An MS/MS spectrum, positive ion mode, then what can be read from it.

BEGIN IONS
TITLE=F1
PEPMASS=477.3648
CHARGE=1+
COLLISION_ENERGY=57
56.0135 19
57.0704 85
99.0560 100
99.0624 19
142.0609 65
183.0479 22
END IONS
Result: Fragments with one fitting formula: 99.0560 C4H7N2O+, 57.0704 C4H9+, 56.0135 C2H2NO+. It comes off at 0.4 min.

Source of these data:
Instrument: Thermo Q Exactive HF hybrid Orbitrap
Dose: 20 µM
Treatment: Repaglinide
Material: bacterial growth medium
Run type: medium control
Medium: Brain Heart Infusion
Data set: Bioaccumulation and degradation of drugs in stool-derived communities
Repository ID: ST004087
